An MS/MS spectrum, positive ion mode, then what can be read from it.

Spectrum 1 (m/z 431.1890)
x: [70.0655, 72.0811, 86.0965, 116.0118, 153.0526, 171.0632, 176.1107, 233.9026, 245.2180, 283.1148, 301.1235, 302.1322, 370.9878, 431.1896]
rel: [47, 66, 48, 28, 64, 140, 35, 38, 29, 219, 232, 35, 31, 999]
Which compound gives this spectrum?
Low-mass fragments fit 86.0965 C5H12N+, 72.0811 C4H10N+, 70.0655 C4H8N+. Possible markers: 86.0965 (leucine or isoleucine immonium), 70.0655 (proline immonium). It comes off at 3.0 min.

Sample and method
Organism: Mus musculus
Instrument: Q Exactive
Preparation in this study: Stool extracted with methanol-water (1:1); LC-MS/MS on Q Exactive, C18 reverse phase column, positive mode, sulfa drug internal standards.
Latitude and longitude as deposited: 42.06 N, 87.67 W
Extract: methanol-water (1:1)
Method: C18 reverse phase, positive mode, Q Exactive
Time: surgery
Strain: C57BL/6N
Sleep: sleep deprivation
Material: stool
Treatment: MV
Dataset: ONR Primary - Stool
MassIVE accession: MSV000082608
